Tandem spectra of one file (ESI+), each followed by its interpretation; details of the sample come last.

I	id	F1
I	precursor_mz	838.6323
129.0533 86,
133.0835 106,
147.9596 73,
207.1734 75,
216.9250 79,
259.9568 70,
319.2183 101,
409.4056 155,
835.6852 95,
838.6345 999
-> Ion formula probably C46H89NNaO10+. This ion alone may not settle the call. Eluted at 589 s.

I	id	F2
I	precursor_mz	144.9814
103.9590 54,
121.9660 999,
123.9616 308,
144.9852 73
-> Ion formula probably C2H7ClO3P+. Some main peaks are unassigned, so the spectrum may be mixed. Eluted at 734 s.

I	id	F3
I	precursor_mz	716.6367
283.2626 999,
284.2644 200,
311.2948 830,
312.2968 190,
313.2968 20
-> Likely CCCCCCCCCCCCCCCCCC(=O)OCCOCCOCCOCCOC(=O)CCCCCCCCCCCCCCC or a close isomer (C42H82O7, [M+NH4]+). (p = 0.79). Eluted at 582 s.
Ranked candidates for C42H82O7 [M+NH4]+: CCCCCCCCCCCCCCCCCC(=O)OCCOCCOCCOCCOC(=O)CCCCCCCCCCCCCCC (79%) | none of these (21%)
Fragment ions: m/z 283.2626 C18H35O2+ | m/z 311.2948 C20H39O2+

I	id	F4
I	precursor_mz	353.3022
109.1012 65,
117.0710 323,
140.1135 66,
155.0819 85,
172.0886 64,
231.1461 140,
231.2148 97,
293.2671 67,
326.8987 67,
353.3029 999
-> Small ions: 109.1012 C8H13+. Eluted at 486 s.

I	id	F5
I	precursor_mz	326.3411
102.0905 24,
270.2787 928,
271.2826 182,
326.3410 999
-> Tentatively N-butylheptadecanamide, CCCCCCCCCCCCCCCCC(=O)NCCCC or a related isomer (C21H43NO, [M+H]+). (p = 0.52). Eluted at 492 s.
Ranked candidates for C21H43NO [M+H]+: N-butylheptadecanamide, CCCCCCCCCCCCCCCCC(=O)NCCCC (19%) | N-butyl-N-methylhexadecanamide, CCCCCCCCCCCCCCCC(=O)N(C)CCCC (5%) | none of these (76%)
Fragment ions: m/z 270.2787 C17H36NO+ | m/z 326.3410 precursor

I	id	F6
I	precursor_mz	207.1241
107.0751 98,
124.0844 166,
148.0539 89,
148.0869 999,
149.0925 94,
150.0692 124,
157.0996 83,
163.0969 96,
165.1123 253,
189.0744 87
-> C10H15N4O+; most likely C10H14N4O as [M+H]+. No structure assigned. This scan alone may not settle the call. (p = 0.84). Eluted at 732 s.
Fragment ions: m/z 148.0869 C8H10N3+ | m/z 163.0969 C8H11N4+ | m/z 165.1123 C8H13N4+

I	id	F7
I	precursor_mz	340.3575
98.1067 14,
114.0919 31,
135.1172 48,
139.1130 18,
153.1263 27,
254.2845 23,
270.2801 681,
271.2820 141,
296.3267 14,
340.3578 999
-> Tentatively amylamine-C17:0, CCCCCCCCCCCCCCCCC(=O)NCCCCC or a related isomer (C22H45NO, [M+H]+). Class: Fatty Acyls. (p = 0.50). Eluted at 502 s.
Ranked candidates for C22H45NO [M+H]+: amylamine-C17:0, CCCCCCCCCCCCCCCCC(=O)NCCCCC (50%) | CCCCCCCCCCCCCCCCC(=O)NCCC(C)C (in silico) (7%) | none of these (43%)
Fragment ions: m/z 114.0919 C6H12NO+ | m/z 135.1172 C10H15+ | m/z 270.2801 C17H36NO+ | m/z 340.3578 precursor

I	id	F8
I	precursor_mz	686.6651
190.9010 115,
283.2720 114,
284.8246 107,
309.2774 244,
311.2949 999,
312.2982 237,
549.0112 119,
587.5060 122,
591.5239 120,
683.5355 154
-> Ranked ion formulas (unconfirmed): C42H88NO5+ (score 0.24, explains 47%). Eluted at 585 s.

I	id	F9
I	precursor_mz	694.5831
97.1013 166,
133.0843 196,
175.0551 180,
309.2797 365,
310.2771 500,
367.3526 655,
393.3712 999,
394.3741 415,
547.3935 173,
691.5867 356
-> Small ions: 97.1013 C7H13+. Eluted at 550 s.

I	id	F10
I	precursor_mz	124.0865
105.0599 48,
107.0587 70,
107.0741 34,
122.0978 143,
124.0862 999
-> Ion formula C6H10N3+; adduct and structure open. This scan alone may not settle the call. Eluted at 737 s.

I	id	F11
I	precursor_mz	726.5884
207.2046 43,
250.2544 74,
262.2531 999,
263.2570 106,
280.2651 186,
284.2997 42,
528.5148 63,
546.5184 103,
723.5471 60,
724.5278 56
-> C42H80NO8+; most likely C42H79NO8 as [M+H]+. No structure assigned. Class: Sphingolipids. This scan alone may not settle the call. (p = 0.87). Eluted at 555 s.
Fragment ions: m/z 262.2531 C18H32N+ | m/z 528.5148 C36H66NO+ | m/z 546.5184 C36H68NO2+

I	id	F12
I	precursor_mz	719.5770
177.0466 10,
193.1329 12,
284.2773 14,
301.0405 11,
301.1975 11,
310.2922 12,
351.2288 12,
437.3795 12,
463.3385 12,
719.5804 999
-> Ion formula probably C44H79O7+. This scan alone may not settle the call. Eluted at 698 s.

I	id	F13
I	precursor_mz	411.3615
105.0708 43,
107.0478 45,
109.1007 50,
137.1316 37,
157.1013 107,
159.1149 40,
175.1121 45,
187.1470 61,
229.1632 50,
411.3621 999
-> Ion formula probably C29H47O+. Eluted at 581 s.

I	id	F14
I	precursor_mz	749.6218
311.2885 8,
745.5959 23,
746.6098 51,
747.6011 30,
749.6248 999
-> Ion formula probably C44H86NaO7+. This ion alone may not settle the call. Eluted at 701 s.

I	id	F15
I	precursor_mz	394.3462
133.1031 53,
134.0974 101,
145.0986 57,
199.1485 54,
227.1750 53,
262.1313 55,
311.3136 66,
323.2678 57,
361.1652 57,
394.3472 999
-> Ion formula probably C28H44N+. Eluted at 540 s.

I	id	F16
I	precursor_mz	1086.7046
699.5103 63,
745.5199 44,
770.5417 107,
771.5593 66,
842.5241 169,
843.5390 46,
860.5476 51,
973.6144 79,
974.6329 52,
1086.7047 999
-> C55H97N7NaO13+; most likely C55H97N7O13 as [M+Na]+. No structure assigned. Class: Peptidomimetics. This ion alone may not settle the call. (p = 0.83). Eluted at 500 s.

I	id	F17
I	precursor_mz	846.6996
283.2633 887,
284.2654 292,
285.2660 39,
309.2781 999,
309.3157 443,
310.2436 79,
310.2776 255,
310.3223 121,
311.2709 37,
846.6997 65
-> C48H96NO10+; most likely C48H92O10 as [M+NH4]+. No structure assigned. Class: Glycerolipids. (p = 0.86). Eluted at 676 s.
Ranked candidates for C48H92O10 [M+NH4]+: CCCCCCCCC=CCCCCCCCC(=O)OCCOCCOCCOCCOCCOCCOCCOC(=O)CCCCCCCCCCCCCCC (in silico) (22%) | none of these (78%)
Fragment ions: m/z 283.2633 C18H35O2+ | m/z 309.2781 C20H37O2+ | m/z 309.3157 C21H41O+ | m/z 846.6997 precursor

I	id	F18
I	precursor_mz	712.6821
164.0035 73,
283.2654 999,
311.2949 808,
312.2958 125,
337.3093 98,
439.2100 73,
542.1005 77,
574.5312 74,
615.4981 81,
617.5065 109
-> Ion formula probably C44H90NO5+. Eluted at 588 s.

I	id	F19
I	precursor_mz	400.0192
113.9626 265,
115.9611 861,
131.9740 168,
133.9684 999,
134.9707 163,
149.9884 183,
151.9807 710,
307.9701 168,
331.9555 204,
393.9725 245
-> Likely inorganic or metal-containing ion. (p = 0.80). Eluted at 777 s.

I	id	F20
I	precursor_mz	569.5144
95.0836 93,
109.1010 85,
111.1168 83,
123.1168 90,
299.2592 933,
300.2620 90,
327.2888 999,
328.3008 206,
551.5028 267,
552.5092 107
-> Precursor loses H2O to 551.5028. Small ions: 123.1168 C9H15+, 111.1168 C8H15+, 109.1010 C8H13+. Eluted at 558 s.

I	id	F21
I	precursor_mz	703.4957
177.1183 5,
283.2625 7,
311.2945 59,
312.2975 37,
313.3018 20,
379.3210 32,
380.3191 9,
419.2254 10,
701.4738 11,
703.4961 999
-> Ion formula probably C36H72NaO11+. (p = 0.60). Eluted at 491 s.
Ranked candidates for C36H72O11 [M+Na]+: CCCCCCCCCCCCCCCCCC(=O)OCCOCCOCCOCCOCCOCCOCCOCCOCCO (48%) | none of these (52%)
Fragment ions: m/z 283.2625 C18H35O2+ | m/z 311.2945 C20H39O2+ | m/z 379.3210 C24H43O3+ | m/z 419.2254 C18H36NaO9+ | m/z 703.4961 precursor

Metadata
Organism or sample type: Actinomycetes
Study design: Actinomycete strains were extracted with different solvents and profiled by LC-MS/MS to mine peptides and other novel compounds. The design compares extracts of several strains and extraction fractions.
Project: T ISH SEVEN STRAIN MODELLING
